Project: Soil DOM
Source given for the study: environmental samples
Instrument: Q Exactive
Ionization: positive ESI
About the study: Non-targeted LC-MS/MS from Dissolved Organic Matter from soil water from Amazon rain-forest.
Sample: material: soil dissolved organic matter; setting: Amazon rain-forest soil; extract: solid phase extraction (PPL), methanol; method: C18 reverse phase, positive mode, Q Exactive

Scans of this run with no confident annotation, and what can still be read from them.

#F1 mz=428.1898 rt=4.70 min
201.0902	19	C13H13O2+
203.1059	20	C13H15O2+
231.1004	19	C14H15O3+
241.1209	21
245.1157	35	C15H17O3+
255.1012	19
257.1170	19
259.0960	18
259.1326	18	C16H19O3+
273.1111	26
283.1311	36	C18H19O3+
285.1478	19	C18H21O3+
287.1265	32	C17H19O4+
301.1414	35	C18H21O4+
303.1224	20	C17H19O5+
305.1008	18
305.1378	18	C17H21O5+
315.1211	33	C18H19O5+
319.1158	26	C17H19O6+
319.1527	24	C18H23O5+
329.1364	38	C19H21O5+ loss of CH9NO4
329.1746	19
331.1523	18	C19H23O5+ loss of CH7NO4
333.1320	29	C18H21O6+ loss of C2H9NO3
347.1105	37	C18H19O7+ loss of C2H11NO2
347.1475	70	C19H23O6+ loss of CH7NO3
357.1317	26	C20H21O6+ loss of H9NO3
365.1201	18	C18H21O8+ loss of C2H9NO
365.1586	46	C19H25O7+ loss of CH5NO2
375.1043	22
375.1420	70	C20H23O7+ loss of 2 H2O + NH3
375.1808	28
393.1054	40
393.1553	100
411.1223	22
411.1682	36
Call: Ion C20H30NO9+, likely [M+NH4]+ of C20H26O9; structure open.

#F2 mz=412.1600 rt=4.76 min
173.0949	16	C12H13O+
201.0901	17	C13H13O2+
229.1211	19	C15H17O2+
231.1002	17	C14H15O3+
241.1217	15	C16H17O2+
243.1003	19	C15H15O3+
243.1376	16	C16H19O2+
257.1163	21	C16H17O3+
259.1313	19	C16H19O3+
271.0953	24	C16H15O4+
271.1315	33	C17H19O3+
285.1096	23	C17H17O4+
285.1459	25
289.1049	29	C16H17O5+
289.1414	24	C17H21O4+
299.1253	29	C18H19O4+
303.1208	23	C17H19O5+
303.1572	19	C18H23O4+
313.1044	17	C18H17O5+ loss of CH9NO4
313.1419	45
317.0992	22	C17H17O6+ loss of C2H9NO3
317.1369	31	C18H21O5+ loss of CH5NO4
331.1154	36	C18H19O6+ loss of CH7NO3
331.1526	46
335.1104	17	C17H19O7+ loss of C2H7NO2
341.1363	37
349.1279	41	C18H21O7+ loss of CH5NO2
349.1632	42
359.1105	27	C19H19O7+ loss of 2 H2O + NH3
359.1471	58
359.1846	16
377.1200	65	C19H21O8+ loss of H2O + NH3
377.1580	100
394.2185	19
395.1305	40	C19H23O9+ loss of NH3
395.1753	54
Call: Ion C19H26NO9+, likely [M+NH4]+ of C19H22O9; structure open.

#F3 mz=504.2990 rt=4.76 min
87.0437	4
89.0594	47	C4H9O2+ (*CCOCCO)
91.9108	2
117.0542	100	C5H9O3+
133.0853	35	C6H13O3+ (*CCOCCOCCO)
137.0592	3
149.0952	2
161.0802	10	C7H13O4+
163.0742	2
165.0544	3
177.1115	13	C8H17O4+ (*CCOCCOCCOCCO)
205.0856	3
Call: [M+NH4]+ of C21H42O12, probably COC(=O)COCCOCCOCCOCCOCCOCCOCCOCCOCCO.
Candidates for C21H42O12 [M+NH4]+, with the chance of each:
- COC(=O)COCCOCCOCCOCCOCCOCCOCCOCCOCCO, p=0.78
- something else, p=0.22

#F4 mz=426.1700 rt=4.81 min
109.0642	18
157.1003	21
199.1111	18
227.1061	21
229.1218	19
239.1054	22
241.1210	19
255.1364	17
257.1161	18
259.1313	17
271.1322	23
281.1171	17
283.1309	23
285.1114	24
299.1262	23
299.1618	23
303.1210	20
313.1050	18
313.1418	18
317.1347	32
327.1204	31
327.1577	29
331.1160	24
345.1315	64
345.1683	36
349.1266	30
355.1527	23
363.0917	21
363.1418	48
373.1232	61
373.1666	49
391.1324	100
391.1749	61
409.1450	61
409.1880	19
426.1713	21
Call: Losses from the precursor: H2O + NH3 to 391.1324. Small ions: 157.1003 C12H13+, 109.0642 C7H9O+.

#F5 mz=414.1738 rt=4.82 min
117.0541	18	C5H9O3+
161.0960	14	C11H13O+
219.1011	14	C13H15O3+
229.1219	14	C15H17O2+
231.1005	17	C14H15O3+
233.1156	23	C14H17O3+
241.1202	16	C16H17O2+
245.1158	20	C15H17O3+
247.1314	14	C15H19O3+
259.0952	16
259.1316	22	C16H19O3+
269.1161	15	C17H17O3+
273.1104	28	C16H17O4+
273.1465	14	C17H21O3+
283.1310	14	C18H19O3+
287.1264	37	C17H19O4+
289.1425	16	C17H21O4+
291.1208	20	C16H19O5+
301.1415	20	C18H21O4+
305.1368	19	C17H21O5+
315.1206	26	C18H19O5+ loss of CH9NO4
315.1571	27
317.1353	14
319.1159	26	C17H19O6+ loss of C2H9NO3
319.1521	18	C18H23O5+ loss of CH5NO4
333.1312	63	C18H21O6+ loss of CH7NO3
333.1679	18
337.1266	15	C17H21O7+ loss of C2H7NO2
343.1156	17	C19H19O6+ loss of H9NO3
343.1529	34
351.1419	53	C18H23O7+ loss of CH5NO2
361.1263	54	C19H21O7+ loss of 2 H2O + NH3
361.1636	45
379.1341	100
379.1808	44
397.1472	45	C19H25O9+ loss of NH3
Call: Ion C19H28NO9+, likely [M+NH4]+ of C19H24O9; structure open.

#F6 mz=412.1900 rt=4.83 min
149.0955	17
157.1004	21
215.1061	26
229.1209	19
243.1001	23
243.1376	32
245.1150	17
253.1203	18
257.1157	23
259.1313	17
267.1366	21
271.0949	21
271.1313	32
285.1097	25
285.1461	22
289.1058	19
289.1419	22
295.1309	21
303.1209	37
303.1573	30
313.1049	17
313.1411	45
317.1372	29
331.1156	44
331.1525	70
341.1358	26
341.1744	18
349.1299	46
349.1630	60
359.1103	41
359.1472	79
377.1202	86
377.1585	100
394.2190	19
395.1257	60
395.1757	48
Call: Small ions: 157.1004 C12H13+, 149.0955 C10H13O+.

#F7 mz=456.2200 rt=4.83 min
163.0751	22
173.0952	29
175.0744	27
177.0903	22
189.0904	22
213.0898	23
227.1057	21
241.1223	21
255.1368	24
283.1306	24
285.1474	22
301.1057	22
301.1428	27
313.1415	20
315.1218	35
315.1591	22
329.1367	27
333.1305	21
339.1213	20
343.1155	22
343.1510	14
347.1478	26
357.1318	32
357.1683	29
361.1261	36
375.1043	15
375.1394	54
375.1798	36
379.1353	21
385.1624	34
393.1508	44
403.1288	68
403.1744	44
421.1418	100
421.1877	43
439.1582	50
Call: Ion C22H34NO9+, likely [M+NH4]+ of C22H30O9; structure open.

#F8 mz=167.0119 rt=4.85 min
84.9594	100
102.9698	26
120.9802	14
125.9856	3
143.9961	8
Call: Likely inorganic or metal-containing ion.

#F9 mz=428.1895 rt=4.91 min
109.0645	19	C7H9O+
121.0644	18	C8H9O+
163.0747	18	C10H11O2+
173.0955	23	C12H13O+
187.1110	19	C13H15O+
205.0845	18	C12H13O3+
241.1217	20
243.1009	22
245.1164	19	C15H17O3+
259.1316	25	C16H19O3+
261.1118	18	C15H17O4+
273.1107	22
283.1316	21	C18H19O3+
285.1470	20	C18H21O3+
287.1266	40	C17H19O4+
301.1059	20	C17H17O5+
301.1409	38	C18H21O4+
305.1364	22	C17H21O5+
311.1271	18	C19H19O4+
315.1205	24	C18H19O5+
319.1164	24	C17H19O6+
319.1535	21	C18H23O5+
329.1368	45	C19H21O5+ loss of CH9NO4
329.1731	22
333.1314	29	C18H21O6+ loss of C2H9NO3
347.1112	22	C18H19O7+ loss of C2H11NO2
347.1476	77	C19H23O6+ loss of CH7NO3
357.1313	20	C20H21O6+ loss of H9NO3
357.1688	23
365.1195	25
365.1584	48	C19H25O7+ loss of CH5NO2
375.1418	71	C20H23O7+ loss of 2 H2O + NH3
375.1811	27
393.1143	30
393.1550	100
411.1671	52
Call: Ion C20H30NO9+, likely [M+NH4]+ of C20H26O9; structure open.

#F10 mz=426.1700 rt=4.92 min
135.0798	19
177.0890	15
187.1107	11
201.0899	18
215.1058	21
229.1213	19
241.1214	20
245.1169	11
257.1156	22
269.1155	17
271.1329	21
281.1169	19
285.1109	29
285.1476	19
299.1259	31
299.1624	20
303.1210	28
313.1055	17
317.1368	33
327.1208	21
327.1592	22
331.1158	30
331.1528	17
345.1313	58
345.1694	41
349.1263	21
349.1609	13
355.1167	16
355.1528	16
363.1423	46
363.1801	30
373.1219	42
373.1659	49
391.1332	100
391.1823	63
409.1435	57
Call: Losses from the precursor: NH3 to 409.1435, H2O + NH3 to 391.1332. Small ions: 135.0798 C9H11O+.

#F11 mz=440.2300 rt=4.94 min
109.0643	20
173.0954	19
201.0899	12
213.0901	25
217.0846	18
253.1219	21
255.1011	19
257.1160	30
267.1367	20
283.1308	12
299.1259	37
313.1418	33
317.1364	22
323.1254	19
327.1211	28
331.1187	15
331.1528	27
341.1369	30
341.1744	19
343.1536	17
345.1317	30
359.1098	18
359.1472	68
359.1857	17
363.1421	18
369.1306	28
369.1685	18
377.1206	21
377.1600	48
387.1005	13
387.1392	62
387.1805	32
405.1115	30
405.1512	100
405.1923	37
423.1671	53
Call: Losses from the precursor: H2O + NH3 to 405.1923. Small ions: 109.0643 C7H9O+.

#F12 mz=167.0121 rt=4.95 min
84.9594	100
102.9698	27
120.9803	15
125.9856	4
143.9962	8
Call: Likely inorganic or metal-containing ion.

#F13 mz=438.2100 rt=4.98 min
123.0799	11	C8H11O+
135.0798	13	C9H11O+
161.0959	13	C11H13O+
163.0750	12	C10H11O2+
165.0541	11	C9H9O3+
201.0901	13	C13H13O2+
213.1258	14	C15H17O+
215.1051	12	C14H15O2+
241.1216	13	C16H17O2+
245.1159	12	C15H17O3+
255.1372	11	C17H19O2+
269.1528	14	C18H21O2+
281.1150	12
287.1262	11	C17H19O4+
297.1104	12
297.1476	26	C19H21O3+
311.1274	20	C19H19O4+
311.1619	24	C20H23O3+
315.1244	17
315.1587	13	C19H23O4+
325.1425	13	C20H21O4+
329.1377	14	C19H21O5+
329.1729	13	C20H25O4+
339.1207	22	C20H19O5+ loss of C2H13NO3
339.1588	26	C21H23O4+ loss of CH9NO4
343.1521	12	C20H23O5+ loss of C2H9NO3
357.1317	28	C20H21O6+ loss of C2H11NO2
357.1683	44	C21H25O5+ loss of CH7NO3
375.1420	27	C20H23O7+ loss of C2H9NO
375.1818	26
385.1250	32
385.1662	51
403.1308	100
403.1754	49	C22H27O7+ loss of H2O + NH3
421.1417	64
421.1897	32
Call: Ion C22H32NO8+, likely [M+NH4]+ of C22H28O8; structure open.

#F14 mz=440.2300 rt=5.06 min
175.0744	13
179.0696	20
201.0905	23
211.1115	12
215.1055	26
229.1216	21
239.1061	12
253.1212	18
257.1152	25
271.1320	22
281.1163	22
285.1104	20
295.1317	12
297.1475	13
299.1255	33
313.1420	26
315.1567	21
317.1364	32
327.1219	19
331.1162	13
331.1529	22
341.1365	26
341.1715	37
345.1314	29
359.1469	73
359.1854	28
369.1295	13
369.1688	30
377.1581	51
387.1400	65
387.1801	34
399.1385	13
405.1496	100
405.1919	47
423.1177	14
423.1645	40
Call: Losses from the precursor: H2O + NH3 to 405.1919.

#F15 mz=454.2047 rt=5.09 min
97.0643	22	C6H9O+
149.0952	22	C10H13O+
189.0897	23	C12H13O2+
215.1057	20	C14H15O2+
239.1061	19	C16H15O2+
253.1213	24
281.1507	20
283.1318	22
295.1300	22
297.1088	22
299.1257	21
309.1471	23	C20H21O3+
313.1412	40	C19H21O4+
327.1214	27	C19H19O5+
327.1576	32	C20H23O4+
331.1541	20	C19H23O5+
337.1412	33	C21H21O4+
341.1378	23	C20H21O5+
345.1319	22	C19H21O6+
345.1683	20	C20H25O5+
355.1517	42	C21H23O5+ loss of CH9NO4
355.1895	17
359.1471	35	C20H23O6+ loss of C2H9NO3
373.1249	34	C20H21O7+ loss of C2H11NO2
373.1639	68	C21H25O6+ loss of CH7NO3
383.1463	25	C22H23O6+ loss of H9NO3
387.1429	24	C21H23O7+ loss of CH9NO2
391.1357	28	C20H23O8+ loss of C2H9NO
391.1782	43
401.1134	14
401.1585	63	C22H25O7+ loss of 2 H2O + NH3
401.1998	15
419.1276	38
419.1740	100
437.1328	19
437.1888	42
Call: Ion C22H32NO9+, likely [M+NH4]+ of C22H28O9; structure open.

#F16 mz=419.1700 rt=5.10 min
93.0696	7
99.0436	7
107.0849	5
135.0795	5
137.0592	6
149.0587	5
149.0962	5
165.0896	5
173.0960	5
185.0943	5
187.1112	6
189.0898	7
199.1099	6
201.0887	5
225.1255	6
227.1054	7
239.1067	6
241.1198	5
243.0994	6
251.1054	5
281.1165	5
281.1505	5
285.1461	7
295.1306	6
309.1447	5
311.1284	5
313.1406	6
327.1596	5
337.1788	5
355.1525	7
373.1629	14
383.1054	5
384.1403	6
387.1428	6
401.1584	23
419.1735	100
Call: Ranked ion formulas (unconfirmed): C23H23N4O4+, score 0.71. If right, neutral C23H22N4O4, [M+H]+. Assuming C23H23N4O4+: fragments: 401.1584 C23H21N4O3+, 387.1428 C22H19N4O3+, 373.1629 C22H21N4O2+, 355.1525 C22H19N4O+, 327.1596 C21H19N4+, 311.1284 C20H15N4+, 295.1306 C19H19O3+, 281.1165 C18H17O3+, 251.1054 C17H15O2+, 239.1067 C16H15O2+, 227.1054 C15H15O2+, 225.1255 C16H17O+, 189.0898 C12H13O2+, 187.1112 C13H15O+, 173.0960 C12H13O+, 165.0896 C10H13O2+, 149.0962 C10H13O+, 149.0587 C9H9O2+, 137.0592 C8H9O2+, 135.0795 C9H11O+, 107.0849 C8H11+, 99.0436 C5H7O2+, 93.0696 C7H9+. Losses from the precursor: H2O to 401.1584, CH4O to 387.1428.
